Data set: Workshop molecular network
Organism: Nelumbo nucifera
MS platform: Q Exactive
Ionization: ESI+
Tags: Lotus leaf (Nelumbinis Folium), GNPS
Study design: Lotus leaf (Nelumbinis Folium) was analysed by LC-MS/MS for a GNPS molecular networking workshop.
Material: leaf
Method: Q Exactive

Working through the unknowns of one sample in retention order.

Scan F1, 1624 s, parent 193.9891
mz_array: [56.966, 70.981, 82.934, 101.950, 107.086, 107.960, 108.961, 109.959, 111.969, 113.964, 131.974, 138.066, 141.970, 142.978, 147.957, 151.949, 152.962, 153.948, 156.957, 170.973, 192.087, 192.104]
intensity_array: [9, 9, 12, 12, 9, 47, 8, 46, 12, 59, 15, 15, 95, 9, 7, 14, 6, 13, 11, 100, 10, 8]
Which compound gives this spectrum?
Reads as inorganic or metal-containing ion. Estimated probability 0.80.

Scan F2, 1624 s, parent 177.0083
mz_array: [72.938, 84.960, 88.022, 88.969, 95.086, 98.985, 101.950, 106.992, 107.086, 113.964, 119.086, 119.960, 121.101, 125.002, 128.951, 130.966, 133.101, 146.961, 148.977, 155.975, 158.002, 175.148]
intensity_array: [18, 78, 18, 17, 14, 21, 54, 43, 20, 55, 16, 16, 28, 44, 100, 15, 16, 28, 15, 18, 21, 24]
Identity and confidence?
Reads as inorganic or metal-containing ion. Estimated probability 0.80.

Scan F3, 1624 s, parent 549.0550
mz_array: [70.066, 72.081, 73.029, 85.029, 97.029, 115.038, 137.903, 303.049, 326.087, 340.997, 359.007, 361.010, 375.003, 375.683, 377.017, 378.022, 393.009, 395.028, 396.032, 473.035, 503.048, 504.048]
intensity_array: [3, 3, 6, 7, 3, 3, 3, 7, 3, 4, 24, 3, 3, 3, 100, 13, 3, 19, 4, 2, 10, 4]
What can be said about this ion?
By mass alone: 85.029 C4H5O2+, 73.029 C3H5O2+. Formula: undetermined. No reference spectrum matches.

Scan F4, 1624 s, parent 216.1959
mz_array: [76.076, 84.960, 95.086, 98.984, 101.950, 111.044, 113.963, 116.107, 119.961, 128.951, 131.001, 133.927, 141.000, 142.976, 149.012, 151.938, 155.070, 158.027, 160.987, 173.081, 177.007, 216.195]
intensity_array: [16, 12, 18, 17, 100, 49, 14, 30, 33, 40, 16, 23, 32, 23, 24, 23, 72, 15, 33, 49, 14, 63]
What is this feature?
Tentative composition C12H26NO2+. Some main peaks are unassigned, so the spectrum may be mixed.

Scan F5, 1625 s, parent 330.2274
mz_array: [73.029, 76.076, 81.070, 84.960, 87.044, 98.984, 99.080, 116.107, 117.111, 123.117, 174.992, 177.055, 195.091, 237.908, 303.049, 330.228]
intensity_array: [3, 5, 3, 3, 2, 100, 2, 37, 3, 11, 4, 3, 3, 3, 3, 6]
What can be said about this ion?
Tentative composition C17H32NO5+. Some main peaks are unassigned, so the spectrum may be mixed.

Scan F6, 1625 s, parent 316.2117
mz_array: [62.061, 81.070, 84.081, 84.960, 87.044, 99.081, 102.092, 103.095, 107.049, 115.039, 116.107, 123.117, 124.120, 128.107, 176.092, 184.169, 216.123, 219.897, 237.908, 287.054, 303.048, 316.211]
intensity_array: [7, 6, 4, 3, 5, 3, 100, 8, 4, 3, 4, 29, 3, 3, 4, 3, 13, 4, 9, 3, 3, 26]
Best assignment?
Tentatively COC(=O)CCC(=O)OCCN1C(C)(C)CC(O)CC1(C)C or a related isomer (C16H29NO5, [M+H]+). Estimated probability 0.52.
Peaks: 62.061: C2H8NO+; 81.070: C6H9+; 84.081: C5H10N+; 87.044: C4H7O2+; 102.092: C5H12NO+; 116.107: C6H14NO+; 123.117: C9H15+; 216.123: C10H18NO4+; 316.211: C16H30NO5+ precursor
Possible structures for C16H29NO5 [M+H]+ (probability): COC(=O)CCC(=O)OCCN1C(C)(C)CC(O)CC1(C)C 16%; C=C(CC(=O)OC)OOCCN1C(C)(C)CC(O)CC1(C)C 6%; COC(=O)CCC(=O)OCCN1C(C)(C)CCC(O)C1(C)C 5%; COC(=O)CCC(=O)OC1CC(C)(C)N(CCO)C(C)(C)C1 (in silico) 3%; not listed 70%

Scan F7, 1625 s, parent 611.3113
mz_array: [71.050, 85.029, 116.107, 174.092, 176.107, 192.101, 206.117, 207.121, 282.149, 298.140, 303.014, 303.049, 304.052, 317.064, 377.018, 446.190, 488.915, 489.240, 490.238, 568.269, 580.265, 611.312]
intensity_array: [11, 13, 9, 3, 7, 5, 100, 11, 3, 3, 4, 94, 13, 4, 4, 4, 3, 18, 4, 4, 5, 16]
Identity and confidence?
Likely formula C37H42N2O6 ([M+H]+, ion C37H43N2O6+). Likely class: Isoquinolines and derivatives. Estimated probability 0.99.
Peaks: 71.050: C4H7O+; 85.029: C4H5O2+; 116.107: C6H14NO+; 176.107: C11H14NO+; 192.101: C11H14NO2+; 206.117: C12H16NO2+; 489.240: C29H33N2O5+; 568.269: C35H38NO6+ (C2H5N lost); 611.312: C37H43N2O6+ precursor
Possible structures for C37H42N2O6 [M+H]+ (probability): Liensinine, COc1cc2c(cc1OC)C(Cc1ccc(O)c(Oc3cc4c(cc3OC)CCN(C)C4Cc3ccc(O)cc3)c1)N(C)CC2 16%; COc1cc2c(cc1OC)C(Cc1ccc(Oc3c(OC)cc4c(c3O)C(Cc3ccc(O)cc3)N(C)CC4)cc1)N(C)CC2 (in silico) 4%; not listed 80%

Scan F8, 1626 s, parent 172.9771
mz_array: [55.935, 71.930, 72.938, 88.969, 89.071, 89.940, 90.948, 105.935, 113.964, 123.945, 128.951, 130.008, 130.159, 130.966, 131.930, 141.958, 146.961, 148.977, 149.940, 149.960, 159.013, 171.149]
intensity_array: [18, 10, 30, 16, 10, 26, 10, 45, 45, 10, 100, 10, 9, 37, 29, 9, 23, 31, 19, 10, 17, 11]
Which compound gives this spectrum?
Reads as inorganic or metal-containing ion. Estimated probability 0.80.

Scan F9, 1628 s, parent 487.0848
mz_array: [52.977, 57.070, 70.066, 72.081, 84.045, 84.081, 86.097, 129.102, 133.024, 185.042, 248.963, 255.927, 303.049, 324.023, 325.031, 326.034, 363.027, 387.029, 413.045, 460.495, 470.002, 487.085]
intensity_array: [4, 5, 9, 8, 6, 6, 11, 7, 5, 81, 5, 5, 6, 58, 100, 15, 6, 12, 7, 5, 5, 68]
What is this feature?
By mass alone: 129.102 C6H13N2O+, 86.097 C5H12N+, 84.081 C5H10N+, 84.045 C4H6NO+, 72.081 C4H10N+, 70.066 C4H8N+. Formula: undetermined. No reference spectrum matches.

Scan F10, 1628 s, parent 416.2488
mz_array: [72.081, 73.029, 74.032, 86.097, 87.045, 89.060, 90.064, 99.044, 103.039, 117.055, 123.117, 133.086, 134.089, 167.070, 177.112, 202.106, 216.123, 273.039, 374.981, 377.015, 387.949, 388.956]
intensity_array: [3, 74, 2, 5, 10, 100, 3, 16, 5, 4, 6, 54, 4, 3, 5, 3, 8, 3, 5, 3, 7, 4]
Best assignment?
Likely formula C17H34O10 ([M+NH4]+, ion C17H38NO10+). Likely class: Carboxylic acids and derivatives. Estimated probability 0.87.
Peaks: 73.029: C3H5O2+; 87.045: C4H7O2+; 89.060: C4H9O2+; 99.044: C5H7O2+; 103.039: C4H7O3+; 123.117: C9H15+; 133.086: C6H13O3+; 177.112: C8H17O4+; 216.123: C10H18NO4+
Possible structures for C17H34O10 [M+NH4]+ (probability): O=COCCOCCOCCOCCOCCOCCOCCOCCO (in silico) 21%; not listed 79%

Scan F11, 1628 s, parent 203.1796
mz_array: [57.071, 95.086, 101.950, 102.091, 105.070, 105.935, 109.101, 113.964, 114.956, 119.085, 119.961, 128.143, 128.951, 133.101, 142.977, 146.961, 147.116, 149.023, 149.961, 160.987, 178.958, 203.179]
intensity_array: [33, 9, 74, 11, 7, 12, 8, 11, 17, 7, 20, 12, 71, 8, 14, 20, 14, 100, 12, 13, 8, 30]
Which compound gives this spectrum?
Tentative composition C15H23+. Some main peaks are unassigned, so the spectrum may be mixed.

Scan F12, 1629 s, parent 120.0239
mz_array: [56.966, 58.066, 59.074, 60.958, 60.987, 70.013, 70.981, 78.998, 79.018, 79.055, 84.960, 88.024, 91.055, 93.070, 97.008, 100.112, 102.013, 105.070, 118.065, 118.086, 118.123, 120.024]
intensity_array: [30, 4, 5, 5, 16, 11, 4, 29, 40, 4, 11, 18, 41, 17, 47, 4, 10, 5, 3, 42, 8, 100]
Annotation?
Precursor loses H2O to 102.013. Formula: undetermined. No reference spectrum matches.

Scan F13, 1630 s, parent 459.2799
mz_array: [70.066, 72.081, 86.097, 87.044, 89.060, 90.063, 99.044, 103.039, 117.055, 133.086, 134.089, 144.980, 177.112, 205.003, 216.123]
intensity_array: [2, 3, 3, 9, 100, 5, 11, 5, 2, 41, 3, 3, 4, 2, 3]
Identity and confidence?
[M+H]+ of C20H42O11, probably decaethylene glycol, OCCOCCOCCOCCOCCOCCOCCOCCOCCOCCO. Estimated probability 0.88.
Peaks: 87.044: C4H7O2+; 89.060: C4H9O2+; 99.044: C5H7O2+; 103.039: C4H7O3+; 133.086: C6H13O3+; 177.112: C8H17O4+
Possible structures for C20H42O11 [M+H]+ (probability): decaethylene glycol, OCCOCCOCCOCCOCCOCCOCCOCCOCCOCCO 88%; not listed 12%

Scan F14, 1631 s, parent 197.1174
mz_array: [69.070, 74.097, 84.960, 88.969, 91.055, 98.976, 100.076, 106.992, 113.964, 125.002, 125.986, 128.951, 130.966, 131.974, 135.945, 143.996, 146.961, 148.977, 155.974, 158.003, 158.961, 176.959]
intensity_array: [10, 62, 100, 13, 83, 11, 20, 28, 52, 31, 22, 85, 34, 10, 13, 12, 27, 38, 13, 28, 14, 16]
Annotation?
By mass alone: 91.055 C7H7+, 74.097 C4H12N+. Often a marker: 91.055 (benzyl or tropylium); isomers are possible. Formula: undetermined. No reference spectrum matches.

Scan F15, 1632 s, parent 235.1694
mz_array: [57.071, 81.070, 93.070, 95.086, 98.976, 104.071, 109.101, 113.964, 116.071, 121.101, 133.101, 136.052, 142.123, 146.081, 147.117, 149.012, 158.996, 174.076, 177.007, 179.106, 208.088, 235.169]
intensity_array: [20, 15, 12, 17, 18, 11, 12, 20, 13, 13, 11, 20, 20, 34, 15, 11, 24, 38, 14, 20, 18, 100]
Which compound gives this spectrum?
Likely formula C15H22O2 ([M+H]+, ion C15H23O2+).

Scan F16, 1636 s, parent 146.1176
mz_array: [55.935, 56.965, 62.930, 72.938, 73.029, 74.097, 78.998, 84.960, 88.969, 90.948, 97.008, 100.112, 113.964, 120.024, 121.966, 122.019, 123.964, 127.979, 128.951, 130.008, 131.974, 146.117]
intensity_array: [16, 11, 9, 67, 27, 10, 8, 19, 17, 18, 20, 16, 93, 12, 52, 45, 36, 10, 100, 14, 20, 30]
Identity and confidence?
Tentative composition C7H16NO2+. Some main peaks are unassigned, so the spectrum may be mixed.

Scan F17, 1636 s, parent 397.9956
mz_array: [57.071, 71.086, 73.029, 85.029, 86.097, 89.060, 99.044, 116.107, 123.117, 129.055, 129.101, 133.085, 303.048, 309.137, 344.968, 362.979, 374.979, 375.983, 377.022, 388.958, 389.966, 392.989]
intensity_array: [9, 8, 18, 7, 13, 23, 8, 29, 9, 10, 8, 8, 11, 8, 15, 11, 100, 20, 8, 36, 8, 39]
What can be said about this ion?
Reads as inorganic or metal-containing ion. Estimated probability 0.80.

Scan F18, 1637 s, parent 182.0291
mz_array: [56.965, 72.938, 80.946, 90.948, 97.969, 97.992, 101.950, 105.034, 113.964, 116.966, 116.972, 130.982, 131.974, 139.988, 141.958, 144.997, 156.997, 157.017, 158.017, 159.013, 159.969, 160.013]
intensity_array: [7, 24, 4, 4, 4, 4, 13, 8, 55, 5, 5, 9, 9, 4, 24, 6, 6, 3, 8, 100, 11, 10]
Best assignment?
Reads as inorganic or metal-containing ion. Estimated probability 0.80.

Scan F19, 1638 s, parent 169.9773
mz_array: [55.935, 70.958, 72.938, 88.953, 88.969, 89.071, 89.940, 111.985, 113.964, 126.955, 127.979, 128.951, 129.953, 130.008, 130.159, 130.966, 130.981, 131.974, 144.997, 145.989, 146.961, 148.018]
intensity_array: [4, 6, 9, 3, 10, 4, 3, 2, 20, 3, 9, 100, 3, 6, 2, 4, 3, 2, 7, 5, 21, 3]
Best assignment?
Reads as inorganic or metal-containing ion. Estimated probability 0.80.

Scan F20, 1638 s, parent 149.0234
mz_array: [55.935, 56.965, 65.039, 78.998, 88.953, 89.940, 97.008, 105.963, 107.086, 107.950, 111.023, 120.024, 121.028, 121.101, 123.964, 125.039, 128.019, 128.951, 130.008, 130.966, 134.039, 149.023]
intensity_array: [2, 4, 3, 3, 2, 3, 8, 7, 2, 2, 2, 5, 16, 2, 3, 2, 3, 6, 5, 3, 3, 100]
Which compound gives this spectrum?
Tentative composition C8H5O3+.

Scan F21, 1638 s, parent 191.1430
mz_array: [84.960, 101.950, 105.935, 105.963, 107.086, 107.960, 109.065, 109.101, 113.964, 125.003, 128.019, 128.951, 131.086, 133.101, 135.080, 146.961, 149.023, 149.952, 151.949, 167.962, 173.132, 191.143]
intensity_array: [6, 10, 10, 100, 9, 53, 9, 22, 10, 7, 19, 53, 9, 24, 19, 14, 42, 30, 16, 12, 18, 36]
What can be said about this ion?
Tentative composition C13H19O+.

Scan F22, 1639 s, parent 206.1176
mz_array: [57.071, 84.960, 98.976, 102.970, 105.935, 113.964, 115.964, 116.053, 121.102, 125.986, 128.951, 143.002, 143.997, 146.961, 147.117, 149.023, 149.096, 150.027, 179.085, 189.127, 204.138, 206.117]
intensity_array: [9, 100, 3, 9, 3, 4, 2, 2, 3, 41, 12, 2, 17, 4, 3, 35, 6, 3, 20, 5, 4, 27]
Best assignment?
Composition C12H16NO2+; not identified further. Possibly formed in the source. Some main peaks are unassigned, so the spectrum may be mixed.
